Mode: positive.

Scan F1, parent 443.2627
57.0701;19 [C4H9+] 62.0602;29 69.0698;34 [C5H9+] 75.0440;72 [C3H7O2+] 81.0697;27 [C6H9+] 83.0854;20 [C6H11+] 95.0853;31 [C7H11+] 102.0912;27 103.0388;37 [C4H7O3+] 109.1011;22 [C8H13+] 123.1165;16 [C9H15+] 131.0337;20 [C5H7O4+] 159.0284;28 [C6H7O5+] 284.2659;43 285.2690;45 341.3234;56 342.3264;100 425.2526;19 [C23H37O7+ (H2O lost)]
Result: Likely formula C23H38O8 ([M+H]+, ion C23H39O8+). This scan alone may not settle the call. Confidence 0.70. RT = 441 s

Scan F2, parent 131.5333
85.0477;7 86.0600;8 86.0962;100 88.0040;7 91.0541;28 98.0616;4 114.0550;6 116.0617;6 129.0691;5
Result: No formula scored well. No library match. RT = 441 s

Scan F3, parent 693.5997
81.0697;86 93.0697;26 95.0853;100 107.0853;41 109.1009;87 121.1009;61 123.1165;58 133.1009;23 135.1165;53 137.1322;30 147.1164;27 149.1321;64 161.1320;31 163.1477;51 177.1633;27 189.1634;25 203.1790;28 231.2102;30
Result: Ranked ion formulas (unconfirmed): C43H81O6+ (score 0.82, explains 100%). The first would be C43H80O6 as [M+H]+. Under C43H81O6+: fragments: 231.2102 C17H27+, 203.1790 C15H23+, 189.1634 C14H21+, 177.1633 C13H21+, 163.1477 C12H19+, 161.1320 C12H17+, 149.1321 C11H17+, 147.1164 C11H15+, 137.1322 C10H17+, 135.1165 C10H15+, 133.1009 C10H13+, 123.1165 C9H15+, 109.1009 C8H13+, 107.0853 C8H11+, 95.0853 C7H11+, 93.0697 C7H9+, 81.0697 C6H9+. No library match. RT = 437 s

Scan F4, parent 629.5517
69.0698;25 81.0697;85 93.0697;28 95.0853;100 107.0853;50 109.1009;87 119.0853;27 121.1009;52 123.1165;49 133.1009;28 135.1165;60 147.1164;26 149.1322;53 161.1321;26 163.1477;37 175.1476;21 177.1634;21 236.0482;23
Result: Fragments with one fitting formula: 163.1477 C12H19+, 161.1321 C12H17+, 149.1322 C11H17+, 147.1164 C11H15+, 135.1165 C10H15+, 133.1009 C10H13+, 123.1165 C9H15+, 119.0853 C9H11+, 109.1009 C8H13+, 107.0853 C8H11+, 95.0853 C7H11+, 93.0697 C7H9+, 81.0697 C6H9+, 69.0698 C5H9+. No formula scored well. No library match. RT = 438 s

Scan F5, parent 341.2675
57.0700;29 [C4H9+] 67.0542;25 [C5H7+] 69.0698;34 [C5H9+] 81.0697;100 [C6H9+] 83.0854;39 [C6H11+] 95.0853;88 [C7H11+] 97.1010;31 [C7H13+] 102.0912;44 109.1010;39 [C8H13+] 121.1010;21 123.1166;26 [C9H15+] 133.1009;30 [C10H13+] 135.1164;27 [C10H15+] 147.1165;28 [C11H15+] 231.2102;64 [C17H27+] 249.2208;52 [C17H29O+ (C3H8O3 lost)] 283.2623;48 [C18H35O2+ (C2H2O2 lost)] 323.2570;27 [C20H35O3+ (H2O lost)]
Result: Likely formula C20H36O4 ([M+H]+, ion C20H37O4+). Class: Glycerolipids. Confidence 0.77. RT = 439 s

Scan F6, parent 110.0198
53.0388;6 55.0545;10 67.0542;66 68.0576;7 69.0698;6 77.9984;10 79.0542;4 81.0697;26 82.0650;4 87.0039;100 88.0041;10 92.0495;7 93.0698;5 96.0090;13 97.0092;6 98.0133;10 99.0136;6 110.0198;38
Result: Probably not a sample metabolite as such: magnesium adduct ion, MgC2H4N3O+. This scan alone may not settle the call. Confidence 0.89. RT = 443 s

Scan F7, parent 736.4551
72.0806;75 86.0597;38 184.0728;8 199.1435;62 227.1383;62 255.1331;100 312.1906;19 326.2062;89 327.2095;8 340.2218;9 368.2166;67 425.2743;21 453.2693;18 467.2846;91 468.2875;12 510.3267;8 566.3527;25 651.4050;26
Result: Fragments with one fitting formula: 86.0597 C4H8NO+, 72.0806 C4H10N+. No formula scored well. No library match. RT = 445 s

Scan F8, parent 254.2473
57.0701;33 [C4H9+] 69.0698;52 [C5H9+] 71.0854;20 [C5H11+] 81.0697;28 [C6H9+] 83.0853;65 [C6H11+] 86.0598;49 [C4H8NO+] 95.0853;29 [C7H11+] 97.1010;49 [C7H13+] 100.0755;19 [C5H10NO+] 109.1009;20 [C8H13+] 111.1166;18 [C8H15+] 114.0911;30 [C6H12NO+] 121.1009;22 135.1165;27 [C10H15+] 149.1323;20 219.2103;43 [C16H27+ (H2O + NH3 lost)] 237.2208;28 [C16H29O+ (NH3 lost)] 254.2472;100 [C16H32NO+ precursor]
Result: Likely formula C16H31NO ([M+H]+, ion C16H32NO+). Confidence 0.84. RT = 435 s

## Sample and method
Organism: Alternaria
Mass spectrometer: Q Exactive
Material: fungal culture extract
Extract: ethyl acetate
Method: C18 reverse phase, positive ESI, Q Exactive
Time: 3 weeks
Title: Chemical and Genetic Fungal Diversity
